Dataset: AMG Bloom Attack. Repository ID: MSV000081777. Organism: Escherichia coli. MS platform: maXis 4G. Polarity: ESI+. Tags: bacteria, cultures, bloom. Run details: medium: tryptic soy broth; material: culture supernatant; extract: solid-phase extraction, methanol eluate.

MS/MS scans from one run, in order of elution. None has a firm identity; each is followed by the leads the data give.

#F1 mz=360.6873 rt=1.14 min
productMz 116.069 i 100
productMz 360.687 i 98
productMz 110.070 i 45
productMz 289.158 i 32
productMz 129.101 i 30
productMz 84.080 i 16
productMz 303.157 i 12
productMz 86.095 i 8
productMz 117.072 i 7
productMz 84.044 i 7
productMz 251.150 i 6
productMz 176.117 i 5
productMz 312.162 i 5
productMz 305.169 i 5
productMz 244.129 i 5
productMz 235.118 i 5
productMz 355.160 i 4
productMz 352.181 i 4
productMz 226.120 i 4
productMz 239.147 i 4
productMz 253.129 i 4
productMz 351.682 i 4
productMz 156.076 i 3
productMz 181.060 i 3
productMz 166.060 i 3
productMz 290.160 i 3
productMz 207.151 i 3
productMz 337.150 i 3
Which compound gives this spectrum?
Small ions: 116.069 C5H10NO2+, 86.095 C5H12N+, 84.080 C5H10N+. Often a marker: 84.080 (lysine or pipecolate immonium); isomers are possible.

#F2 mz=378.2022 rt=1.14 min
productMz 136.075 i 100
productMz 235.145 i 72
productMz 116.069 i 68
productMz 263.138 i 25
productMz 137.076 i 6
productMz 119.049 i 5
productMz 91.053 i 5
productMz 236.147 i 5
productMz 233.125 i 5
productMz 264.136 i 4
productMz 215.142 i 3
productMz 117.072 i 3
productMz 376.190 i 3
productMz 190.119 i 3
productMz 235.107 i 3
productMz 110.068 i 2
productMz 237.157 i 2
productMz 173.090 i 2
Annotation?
[M+H]+ of C19H27N3O5; a weak lead is Tyr-Val-Pro, CC(C)C(NC(=O)C(N)Cc1ccc(O)cc1)C(=O)N1CCCC1C(=O)O or something close to it. Class: Carboxylic acids and derivatives.
Ranked candidates for C19H27N3O5 [M+H]+: Val-Tyr-Pro, CC(C)C(N)C(=O)NC(Cc1ccc(O)cc1)C(=O)N1CCCC1C(=O)O, p=0.27 | Tyr-Val-Pro, CC(C)C(NC(=O)C(N)Cc1ccc(O)cc1)C(=O)N1CCCC1C(=O)O, p=0.20 | something else, p=0.53
Assigned peaks: m/z 91.053 C7H7+ | m/z 116.069 C5H10NO2+ | m/z 119.049 C8H7O+ | m/z 136.075 C8H10NO+ | m/z 263.138 C14H19N2O3+ loss of C5H9NO2

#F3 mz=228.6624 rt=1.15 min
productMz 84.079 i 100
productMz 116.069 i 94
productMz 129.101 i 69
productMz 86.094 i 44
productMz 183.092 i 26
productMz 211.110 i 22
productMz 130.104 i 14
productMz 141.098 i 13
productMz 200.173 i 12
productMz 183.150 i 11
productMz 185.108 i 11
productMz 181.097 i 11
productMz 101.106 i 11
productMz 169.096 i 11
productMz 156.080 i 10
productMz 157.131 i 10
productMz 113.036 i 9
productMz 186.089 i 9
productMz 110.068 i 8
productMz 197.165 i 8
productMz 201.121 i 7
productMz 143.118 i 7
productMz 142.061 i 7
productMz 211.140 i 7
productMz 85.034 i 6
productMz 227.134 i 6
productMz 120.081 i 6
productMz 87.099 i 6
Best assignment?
Not annotated.

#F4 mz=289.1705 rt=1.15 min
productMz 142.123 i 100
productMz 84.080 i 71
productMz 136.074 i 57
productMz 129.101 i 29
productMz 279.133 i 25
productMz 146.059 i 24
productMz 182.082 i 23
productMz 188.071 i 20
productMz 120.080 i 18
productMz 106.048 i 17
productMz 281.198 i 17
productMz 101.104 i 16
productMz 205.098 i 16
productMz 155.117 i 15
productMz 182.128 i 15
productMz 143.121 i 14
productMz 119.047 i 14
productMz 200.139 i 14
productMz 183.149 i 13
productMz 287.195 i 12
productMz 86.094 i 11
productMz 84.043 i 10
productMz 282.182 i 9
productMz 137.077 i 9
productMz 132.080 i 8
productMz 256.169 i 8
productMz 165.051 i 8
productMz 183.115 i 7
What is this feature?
Small ions: 132.080 C9H10N+, 120.080 C8H10N+, 106.048 C3H8NO3+, 84.080 C5H10N+. Often a marker: 120.080 (phenylalanine immonium), 84.080 (lysine or pipecolate immonium); isomers are possible.

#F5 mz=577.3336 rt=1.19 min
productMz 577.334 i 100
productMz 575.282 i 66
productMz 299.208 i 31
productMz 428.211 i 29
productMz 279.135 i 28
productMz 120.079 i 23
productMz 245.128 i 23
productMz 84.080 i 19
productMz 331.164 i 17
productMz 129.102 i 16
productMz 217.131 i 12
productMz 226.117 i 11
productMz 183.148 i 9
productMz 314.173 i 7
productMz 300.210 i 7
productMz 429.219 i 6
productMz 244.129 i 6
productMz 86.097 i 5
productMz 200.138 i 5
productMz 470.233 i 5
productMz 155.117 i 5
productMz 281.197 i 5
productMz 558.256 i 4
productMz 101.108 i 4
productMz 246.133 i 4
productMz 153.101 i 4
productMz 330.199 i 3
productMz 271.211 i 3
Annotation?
Ion C28H45N6O7+, likely [M+H]+ of C28H44N6O7; structure open. This scan alone may not settle the call.
Assigned peaks: m/z 84.080 C5H10N+ | m/z 86.097 C5H12N+ | m/z 101.108 C5H13N2+ | m/z 120.079 C8H10N+ | m/z 129.102 C6H13N2O+ | m/z 153.101 C8H13N2O+ | m/z 155.117 C8H15N2O+ | m/z 183.148 C10H19N2O+ | m/z 200.138 C9H18N3O2+ | m/z 226.117 C10H16N3O3+ | m/z 244.129 C10H18N3O4+ | m/z 245.128 C14H17N2O2+ | m/z 271.211 C13H27N4O2+ | m/z 314.173 C19H24NO3+ | m/z 331.164 C18H23N2O4+ | m/z 577.334 C28H45N6O7+ precursor

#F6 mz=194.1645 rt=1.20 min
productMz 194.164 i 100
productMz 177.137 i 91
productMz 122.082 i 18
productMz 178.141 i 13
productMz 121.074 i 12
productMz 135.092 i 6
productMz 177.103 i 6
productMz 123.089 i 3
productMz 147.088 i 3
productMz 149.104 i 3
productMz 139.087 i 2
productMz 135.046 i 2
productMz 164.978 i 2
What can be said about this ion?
Ion C11H20N3+, likely [M+H]+ of C11H19N3; structure open. This scan alone may not settle the call.
Assigned peaks: m/z 121.074 C7H9N2+ loss of C4H11N | m/z 135.092 C8H11N2+ loss of C3H9N | m/z 177.137 C11H17N2+ loss of NH3 | m/z 194.164 C11H20N3+ precursor

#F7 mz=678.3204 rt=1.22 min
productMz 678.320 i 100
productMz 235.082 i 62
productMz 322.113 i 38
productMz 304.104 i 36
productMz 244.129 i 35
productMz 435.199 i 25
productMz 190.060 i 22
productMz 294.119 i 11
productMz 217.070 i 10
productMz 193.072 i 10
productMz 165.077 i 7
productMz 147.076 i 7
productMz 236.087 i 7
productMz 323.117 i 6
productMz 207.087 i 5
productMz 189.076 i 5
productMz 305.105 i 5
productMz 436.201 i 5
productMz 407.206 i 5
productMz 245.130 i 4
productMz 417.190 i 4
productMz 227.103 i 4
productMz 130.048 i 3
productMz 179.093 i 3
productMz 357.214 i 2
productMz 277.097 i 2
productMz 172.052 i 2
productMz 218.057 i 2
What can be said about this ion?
Tentative composition C29H44N9O10+.
Assigned peaks: m/z 130.048 C5H8NO3+ | m/z 147.076 C5H11N2O3+ | m/z 190.060 C9H8N3O2+ | m/z 193.072 C8H9N4O2+ | m/z 678.320 C29H44N9O10+ precursor

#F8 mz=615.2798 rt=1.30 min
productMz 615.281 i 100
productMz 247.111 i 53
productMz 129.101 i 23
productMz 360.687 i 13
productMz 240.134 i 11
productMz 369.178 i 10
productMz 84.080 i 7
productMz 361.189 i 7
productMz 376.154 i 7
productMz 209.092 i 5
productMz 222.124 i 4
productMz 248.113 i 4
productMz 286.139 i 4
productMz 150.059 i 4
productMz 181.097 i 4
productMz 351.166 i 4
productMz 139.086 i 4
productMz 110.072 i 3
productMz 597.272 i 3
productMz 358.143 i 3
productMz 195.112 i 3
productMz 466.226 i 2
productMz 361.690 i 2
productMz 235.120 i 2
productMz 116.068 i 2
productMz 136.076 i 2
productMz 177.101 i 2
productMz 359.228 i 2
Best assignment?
Ion C26H43N6O9S+, likely [M+H]+ of C26H42N6O9S; structure open.
Assigned peaks: m/z 84.080 C5H10N+ | m/z 129.101 C6H13N2O+ | m/z 139.086 C7H11N2O+ | m/z 150.059 C5H12NO2S+ | m/z 181.097 C9H13N2O2+ | m/z 195.112 C10H15N2O2+ | m/z 209.092 C10H13N2O3+ | m/z 240.134 C11H18N3O3+ | m/z 597.272 C26H41N6O8S+ loss of H2O | m/z 615.281 C26H43N6O9S+ precursor

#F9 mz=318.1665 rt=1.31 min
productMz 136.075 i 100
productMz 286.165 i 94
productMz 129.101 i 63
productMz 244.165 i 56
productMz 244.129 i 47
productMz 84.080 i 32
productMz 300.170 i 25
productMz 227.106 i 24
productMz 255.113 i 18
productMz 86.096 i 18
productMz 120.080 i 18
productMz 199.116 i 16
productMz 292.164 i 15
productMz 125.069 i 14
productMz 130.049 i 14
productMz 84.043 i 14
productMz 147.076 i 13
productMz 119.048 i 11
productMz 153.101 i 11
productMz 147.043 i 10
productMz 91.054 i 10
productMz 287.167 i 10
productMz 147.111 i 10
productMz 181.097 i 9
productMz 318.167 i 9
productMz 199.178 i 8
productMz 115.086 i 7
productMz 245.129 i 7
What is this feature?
Tentative composition C13H24N3O6+. The call may need more than this one scan.
Ranked candidates for C13H23N3O6 [M+H]+: Leu-Asp-Ala, CC(C)CC(N)C(=O)NC(CC(=O)O)C(=O)NC(C)C(=O)O, p=0.09 | Ile-Asp-Ala, CCC(C)C(N)C(=O)NC(CC(=O)O)C(=O)NC(C)C(=O)O, p=0.05 | something else, p=0.86
Assigned peaks: m/z 84.043 C4H6NO+ | m/z 84.080 C5H10N+ | m/z 86.096 C5H12N+ | m/z 91.054 C7H7+ | m/z 115.086 C5H11N2O+ | m/z 119.048 C8H7O+ loss of C5H17N3O5 | m/z 120.080 C8H10N+ loss of C5H14N2O6 | m/z 125.069 C6H9N2O+ loss of C7H15NO5 | m/z 129.101 C6H13N2O+ loss of C7H11NO5 | m/z 130.049 C5H8NO3+ loss of C8H16N2O3 | m/z 136.075 C8H10NO+ loss of C5H14N2O5 | m/z 147.043 C9H7O2+ loss of C4H17N3O4 | m/z 147.076 C5H11N2O3+ loss of C8H13NO3 | m/z 147.111 C6H15N2O2+ loss of C7H9NO4 | m/z 153.101 C8H13N2O+ loss of C5H11NO5 | m/z 181.097 C9H13N2O2+ loss of C4H11NO4 | m/z 199.178 C11H23N2O+ loss of C2HNO5 | m/z 244.165 C11H22N3O3+ loss of C2H2O3 | m/z 318.167 C13H24N3O6+ precursor

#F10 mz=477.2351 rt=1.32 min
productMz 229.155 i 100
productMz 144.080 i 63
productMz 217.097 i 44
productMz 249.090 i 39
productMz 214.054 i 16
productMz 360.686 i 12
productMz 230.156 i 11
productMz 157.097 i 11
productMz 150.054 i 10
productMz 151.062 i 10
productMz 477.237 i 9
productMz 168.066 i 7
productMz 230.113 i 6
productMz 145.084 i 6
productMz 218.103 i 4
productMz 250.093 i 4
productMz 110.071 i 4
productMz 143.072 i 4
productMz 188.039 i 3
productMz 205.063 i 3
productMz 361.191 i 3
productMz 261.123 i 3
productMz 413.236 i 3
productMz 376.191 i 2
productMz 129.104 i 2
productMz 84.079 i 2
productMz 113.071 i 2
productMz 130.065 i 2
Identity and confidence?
Ion C20H37N4O7S+, likely [M+H]+ of C20H36N4O7S; structure open. This scan alone may not settle the call.
Assigned peaks: m/z 144.080 C10H10N+ | m/z 150.054 C8H8NO2+ | m/z 157.097 C7H13N2O2+ | m/z 229.155 C11H21N2O3+ | m/z 230.113 C9H16N3O4+ | m/z 477.237 C20H37N4O7S+ precursor

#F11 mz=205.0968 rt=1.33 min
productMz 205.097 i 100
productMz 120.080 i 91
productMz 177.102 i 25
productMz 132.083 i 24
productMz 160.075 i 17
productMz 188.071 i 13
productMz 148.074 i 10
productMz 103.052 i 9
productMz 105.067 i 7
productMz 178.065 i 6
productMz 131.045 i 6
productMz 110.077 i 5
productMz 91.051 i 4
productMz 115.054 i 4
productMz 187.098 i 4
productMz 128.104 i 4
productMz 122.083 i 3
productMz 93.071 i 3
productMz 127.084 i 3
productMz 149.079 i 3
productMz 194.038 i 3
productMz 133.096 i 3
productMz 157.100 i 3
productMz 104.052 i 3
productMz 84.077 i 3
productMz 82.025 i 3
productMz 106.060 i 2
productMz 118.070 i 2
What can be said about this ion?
[M+H]+ of C11H12N2O2; a weak lead is O=C1CNC(=O)C(Cc2ccccc2)N1 or something close to it. Class: Carboxylic acids and derivatives.
Ranked candidates for C11H12N2O2 [M+H]+: O=C1CNC(=O)C(Cc2ccccc2)N1, p=0.54 | something else, p=0.46
Assigned peaks: m/z 91.051 C2H7N2O2+ loss of C9H6 | m/z 103.052 C8H7+ loss of C3H6N2O2 | m/z 115.054 C9H7+ loss of C2H6N2O2 | m/z 120.080 C8H10N+ loss of C3H3NO2 | m/z 148.074 C9H10NO+ loss of C2H3NO | m/z 160.075 C10H10NO+ loss of CH3NO | m/z 177.102 C10H13N2O+ loss of CO | m/z 188.071 C11H10NO2+ loss of NH3 | m/z 205.097 C11H13N2O2+ precursor

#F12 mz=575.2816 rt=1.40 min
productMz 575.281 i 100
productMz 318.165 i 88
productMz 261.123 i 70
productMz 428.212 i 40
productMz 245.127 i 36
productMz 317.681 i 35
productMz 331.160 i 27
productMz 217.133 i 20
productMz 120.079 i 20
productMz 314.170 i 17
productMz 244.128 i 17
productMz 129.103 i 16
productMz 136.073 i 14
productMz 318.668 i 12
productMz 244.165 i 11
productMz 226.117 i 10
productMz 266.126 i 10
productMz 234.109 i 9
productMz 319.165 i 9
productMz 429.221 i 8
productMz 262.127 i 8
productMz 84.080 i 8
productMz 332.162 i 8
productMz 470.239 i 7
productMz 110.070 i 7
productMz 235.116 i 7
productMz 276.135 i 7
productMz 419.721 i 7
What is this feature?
Ion C27H39N6O8+, likely [M+H]+ of C27H38N6O8; structure open.
Ranked candidates for C27H38N6O8 [M+H]+: NC(=O)CCC(NC(=O)C1CCCN1C(=O)C1CCCN1C(=O)C(N)Cc1ccccc1)C(=O)NC(CO)C(=O)O, p=0.48 | something else, p=0.52
Assigned peaks: m/z 84.080 C5H10N+ | m/z 110.070 C5H8N3+ | m/z 120.079 C8H10N+ | m/z 129.103 C6H13N2O+ | m/z 217.133 C13H17N2O+ | m/z 226.117 C10H16N3O3+ | m/z 244.128 C10H18N3O4+ | m/z 244.165 C11H22N3O3+ | m/z 245.127 C14H17N2O2+ | m/z 261.123 C14H17N2O3+ | m/z 266.126 C16H16N3O+ | m/z 429.221 C21H29N6O4+ loss of C6H10O4 | m/z 470.239 C24H32N5O5+ loss of C3H7NO3 | m/z 575.281 C27H39N6O8+ precursor

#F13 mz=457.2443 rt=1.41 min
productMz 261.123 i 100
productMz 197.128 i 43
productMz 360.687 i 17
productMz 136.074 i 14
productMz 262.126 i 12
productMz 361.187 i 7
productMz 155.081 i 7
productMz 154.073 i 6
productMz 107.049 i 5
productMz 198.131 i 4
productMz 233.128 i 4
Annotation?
[M+H]+ of C24H32N4O5; a weak lead is Mabetailiamide, CC(C)C1NC(=O)C2CCCN2C(=O)C(Cc2ccc(O)cc2)NC(=O)C2CCCN2C1=O or something close to it. Class: Carboxylic acids and derivatives.
Ranked candidates for C24H32N4O5 [M+H]+: Mabetailiamide, CC(C)C1NC(=O)C2CCCN2C(=O)C(Cc2ccc(O)cc2)NC(=O)C2CCCN2C1=O, p=0.59 | something else, p=0.41
Assigned peaks: m/z 107.049 C7H7O+ | m/z 136.074 C8H10NO+ | m/z 155.081 C7H11N2O2+ | m/z 197.128 C10H17N2O2+

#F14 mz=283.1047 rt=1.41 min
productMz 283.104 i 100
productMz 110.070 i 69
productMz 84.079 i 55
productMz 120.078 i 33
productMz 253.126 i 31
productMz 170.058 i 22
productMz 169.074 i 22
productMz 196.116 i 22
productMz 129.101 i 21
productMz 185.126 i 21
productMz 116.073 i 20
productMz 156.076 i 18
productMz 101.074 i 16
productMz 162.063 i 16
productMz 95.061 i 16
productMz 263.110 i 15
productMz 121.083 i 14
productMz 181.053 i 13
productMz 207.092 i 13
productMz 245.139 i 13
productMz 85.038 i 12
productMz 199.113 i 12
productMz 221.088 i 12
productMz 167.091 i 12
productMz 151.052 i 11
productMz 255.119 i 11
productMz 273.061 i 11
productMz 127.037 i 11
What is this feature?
[M+Na]+ of C14H16N2O3; a weak lead is cyclo(tyrosyl-prolyl), O=C1NC(Cc2ccc(O)cc2)C(=O)N2CCCC12 or something close to it. Another ion of the same compound would help confirm this.
Assigned peaks: m/z 84.079 C5H10N+ loss of C9H6NNaO3 | m/z 95.061 C5H7N2+ loss of C9H9NaO3 | m/z 129.101 C6H13N2O+ loss of C8H3NaO2 | m/z 156.076 C9H11NNa+ loss of C5H5NO3 | m/z 207.092 C14H11N2+ loss of H5NaO3 | m/z 283.104 C14H16N2NaO3+ precursor

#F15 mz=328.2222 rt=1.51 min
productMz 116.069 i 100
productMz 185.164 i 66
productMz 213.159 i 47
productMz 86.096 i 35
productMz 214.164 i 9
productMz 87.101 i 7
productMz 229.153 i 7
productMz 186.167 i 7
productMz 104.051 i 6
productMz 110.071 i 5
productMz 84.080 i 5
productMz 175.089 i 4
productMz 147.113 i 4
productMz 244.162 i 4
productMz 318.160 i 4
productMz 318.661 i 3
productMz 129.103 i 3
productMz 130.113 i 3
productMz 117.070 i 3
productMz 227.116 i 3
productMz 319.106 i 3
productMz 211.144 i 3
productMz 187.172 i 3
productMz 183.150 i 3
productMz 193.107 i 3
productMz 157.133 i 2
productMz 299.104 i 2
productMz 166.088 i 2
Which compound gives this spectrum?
[M+H]+ of C16H29N3O4; a weak lead is Ile-Val-Pro, CCC(C)C(N)C(=O)NC(C(=O)N1CCCC1C(=O)O)C(C)C or something close to it.
Ranked candidates for C16H29N3O4 [M+H]+: Val-Leu-Pro, CC(C)CC(NC(=O)C(N)C(C)C)C(=O)N1CCCC1C(=O)O, p=0.29 | Val-Ile-Pro, CCC(C)C(NC(=O)C(N)C(C)C)C(=O)N1CCCC1C(=O)O, p=0.14 | Ile-Val-Pro, CCC(C)C(N)C(=O)NC(C(=O)N1CCCC1C(=O)O)C(C)C, p=0.06 | Leu-Val-Pro, CC(C)CC(N)C(=O)NC(C(=O)N1CCCC1C(=O)O)C(C)C, p=0.05 | something else, p=0.46
Assigned peaks: m/z 84.080 C5H10N+ | m/z 86.096 C5H12N+ | m/z 110.071 C5H8N3+ | m/z 116.069 C5H10NO2+ | m/z 147.113 C6H15N2O2+ loss of C10H15NO2 | m/z 185.164 C10H21N2O+ loss of C6H9NO3 | m/z 213.159 C11H21N2O2+ loss of C5H9NO2 | m/z 229.153 C11H21N2O3+ loss of C5H9NO

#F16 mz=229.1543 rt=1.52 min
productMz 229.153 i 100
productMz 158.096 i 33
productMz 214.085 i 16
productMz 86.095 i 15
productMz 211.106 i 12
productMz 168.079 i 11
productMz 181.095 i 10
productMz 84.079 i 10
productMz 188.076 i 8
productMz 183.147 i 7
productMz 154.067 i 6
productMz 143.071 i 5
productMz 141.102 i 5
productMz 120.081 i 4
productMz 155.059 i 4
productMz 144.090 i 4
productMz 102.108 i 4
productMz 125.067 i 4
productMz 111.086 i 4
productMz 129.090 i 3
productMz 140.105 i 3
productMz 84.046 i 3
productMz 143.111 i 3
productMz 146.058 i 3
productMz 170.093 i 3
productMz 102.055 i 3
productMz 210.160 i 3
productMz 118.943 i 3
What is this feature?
Tentative composition C11H21N2O3+. This scan alone may not settle the call.
Assigned peaks: m/z 84.046 C4H6NO+ loss of C7H15NO2 | m/z 84.079 C5H10N+ loss of C6H11NO3 | m/z 86.095 C5H12N+ loss of C6H9NO3 | m/z 102.055 C4H8NO2+ loss of C7H13NO | m/z 120.081 C8H10N+ loss of C3H11NO3 | m/z 129.090 C7H13O2+ loss of C4H8N2O | m/z 140.105 C8H14NO+ loss of C3H7NO2 | m/z 141.102 C7H13N2O+ loss of C4H8O2 | m/z 143.071 C7H11O3+ loss of C4H10N2 | m/z 158.096 C11H12N+ loss of H9NO3 | m/z 181.095 C9H13N2O2+ loss of C2H8O | m/z 183.147 C10H19N2O+ loss of CH2O2 | m/z 229.153 C11H21N2O3+ precursor

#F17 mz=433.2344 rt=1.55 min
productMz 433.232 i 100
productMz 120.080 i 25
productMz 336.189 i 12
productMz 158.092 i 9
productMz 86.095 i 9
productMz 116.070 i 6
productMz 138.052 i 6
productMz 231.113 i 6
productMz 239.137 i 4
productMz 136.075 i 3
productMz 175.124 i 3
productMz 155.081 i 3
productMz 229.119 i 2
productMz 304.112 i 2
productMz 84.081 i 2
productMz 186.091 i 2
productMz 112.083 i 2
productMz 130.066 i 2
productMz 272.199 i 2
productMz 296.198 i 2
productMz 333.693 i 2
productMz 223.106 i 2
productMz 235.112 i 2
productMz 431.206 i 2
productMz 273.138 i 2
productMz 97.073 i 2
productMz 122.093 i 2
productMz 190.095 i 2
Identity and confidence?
Small ions: 116.070 C5H10NO2+, 86.095 C5H12N+, 84.081 C5H10N+. Often a marker: 86.095 (leucine or isoleucine immonium); isomers are possible. Ranked ion formulas (unconfirmed): C23H33N2O6+ (86% of fragment height).

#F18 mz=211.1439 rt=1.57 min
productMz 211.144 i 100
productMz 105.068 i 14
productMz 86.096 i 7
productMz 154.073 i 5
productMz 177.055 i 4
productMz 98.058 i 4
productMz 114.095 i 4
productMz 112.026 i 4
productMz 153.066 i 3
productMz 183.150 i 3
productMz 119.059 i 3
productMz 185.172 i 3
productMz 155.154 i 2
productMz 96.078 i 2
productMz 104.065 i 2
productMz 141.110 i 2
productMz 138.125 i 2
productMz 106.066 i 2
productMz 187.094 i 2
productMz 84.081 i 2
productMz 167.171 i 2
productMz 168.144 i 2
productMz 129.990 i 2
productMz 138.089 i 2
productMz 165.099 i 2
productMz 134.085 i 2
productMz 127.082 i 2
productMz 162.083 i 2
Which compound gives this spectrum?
Tentative composition C11H19N2O2+.
Ranked candidates for C11H18N2O2 [M+H]+: Cyclo(proline-leucine), CC(C)CC1NC(=O)C2CCCN2C1=O, p=0.34 | something else, p=0.66
Assigned peaks: m/z 84.081 C5H10N+ loss of C6H9NO2 | m/z 86.096 C5H12N+ loss of C6H7NO2 | m/z 98.058 C5H8NO+ loss of C6H11NO | m/z 105.068 C8H9+ loss of C3H10N2O2 | m/z 106.066 C7H8N+ loss of C4H11NO2 | m/z 138.089 C8H12NO+ loss of C3H7NO | m/z 138.125 C9H16N+ loss of C2H3NO2 | m/z 153.066 C7H9N2O2+ loss of C4H10 | m/z 155.154 C9H19N2+ loss of C2O2 | m/z 211.144 C11H19N2O2+ precursor

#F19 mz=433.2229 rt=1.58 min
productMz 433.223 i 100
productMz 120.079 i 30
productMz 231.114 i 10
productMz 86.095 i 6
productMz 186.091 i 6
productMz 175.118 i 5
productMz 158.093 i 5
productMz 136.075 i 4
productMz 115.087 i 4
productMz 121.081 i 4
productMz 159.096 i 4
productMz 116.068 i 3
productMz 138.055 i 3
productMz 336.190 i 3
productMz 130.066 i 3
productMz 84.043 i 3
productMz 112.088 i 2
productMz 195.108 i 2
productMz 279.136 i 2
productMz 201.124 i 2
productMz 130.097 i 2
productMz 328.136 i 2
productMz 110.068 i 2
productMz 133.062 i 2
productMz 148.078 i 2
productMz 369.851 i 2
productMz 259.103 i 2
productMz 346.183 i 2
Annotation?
Small ions: 116.068 C5H10NO2+, 115.087 C5H11N2O+, 86.095 C5H12N+. Often a marker: 86.095 (leucine or isoleucine immonium); isomers are possible.
